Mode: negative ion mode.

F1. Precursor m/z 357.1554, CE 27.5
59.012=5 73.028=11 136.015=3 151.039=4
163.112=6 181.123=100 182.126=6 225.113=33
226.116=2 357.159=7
Precursor loses C5H8O4 to 225.113, C6H8O6 to 181.123. No confident formula. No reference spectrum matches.

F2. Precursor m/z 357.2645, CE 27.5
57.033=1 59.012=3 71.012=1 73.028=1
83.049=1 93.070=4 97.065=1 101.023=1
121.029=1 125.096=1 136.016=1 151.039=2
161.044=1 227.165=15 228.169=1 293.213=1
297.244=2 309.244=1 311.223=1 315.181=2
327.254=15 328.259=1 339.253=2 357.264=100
Precursor loses CH2O to 327.254, C2H4O2 to 297.244. No confident formula. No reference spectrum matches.

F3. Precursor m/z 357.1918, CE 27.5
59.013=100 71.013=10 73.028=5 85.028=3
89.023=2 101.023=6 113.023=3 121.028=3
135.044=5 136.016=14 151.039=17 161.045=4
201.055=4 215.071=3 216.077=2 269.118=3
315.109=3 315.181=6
Tentative composition C18H29O7-. The call may need more than this one scan.

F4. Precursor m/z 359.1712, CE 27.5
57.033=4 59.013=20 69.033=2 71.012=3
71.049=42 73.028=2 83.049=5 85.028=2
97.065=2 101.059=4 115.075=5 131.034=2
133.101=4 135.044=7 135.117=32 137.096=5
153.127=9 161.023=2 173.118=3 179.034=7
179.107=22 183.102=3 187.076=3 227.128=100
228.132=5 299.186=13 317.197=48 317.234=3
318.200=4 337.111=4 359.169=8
Precursor loses C5H8O4 to 227.128, C6H12O6 to 179.107. No confident formula. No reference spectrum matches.

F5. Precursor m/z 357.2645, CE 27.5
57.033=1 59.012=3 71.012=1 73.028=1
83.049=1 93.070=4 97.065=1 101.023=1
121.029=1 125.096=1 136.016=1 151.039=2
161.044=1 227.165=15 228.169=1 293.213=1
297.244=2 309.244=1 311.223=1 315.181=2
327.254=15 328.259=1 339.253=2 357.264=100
Precursor loses CH2O to 327.254, C2H4O2 to 297.244. No confident formula. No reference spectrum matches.

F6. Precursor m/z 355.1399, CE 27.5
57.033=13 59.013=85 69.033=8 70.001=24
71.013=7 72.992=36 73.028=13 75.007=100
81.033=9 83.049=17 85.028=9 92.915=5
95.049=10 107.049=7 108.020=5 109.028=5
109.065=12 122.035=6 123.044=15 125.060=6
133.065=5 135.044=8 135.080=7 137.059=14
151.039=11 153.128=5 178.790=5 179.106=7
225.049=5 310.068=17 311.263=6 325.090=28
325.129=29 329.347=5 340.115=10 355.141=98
Main product ions: 153.128 C10H17O-, 125.060 C7H9O2-. Ion C17H23O8-, likely [M-H]- of C17H24O8; structure open.

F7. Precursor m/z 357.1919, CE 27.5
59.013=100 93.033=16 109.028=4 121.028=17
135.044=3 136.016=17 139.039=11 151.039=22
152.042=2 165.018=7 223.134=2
Tentative composition C18H29O7-. The call may need more than this one scan.

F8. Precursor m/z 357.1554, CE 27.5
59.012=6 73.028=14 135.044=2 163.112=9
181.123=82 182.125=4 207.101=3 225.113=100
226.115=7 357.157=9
Precursor loses C5H8O4 to 225.113, C6H8O6 to 181.123. No confident formula. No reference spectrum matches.

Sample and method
Study organism: Liriodendron chinense
Acquired on: Q Exactive
Data set: Reference metabolome of Liriodendron chinense, several tissues, redundant spectra removed
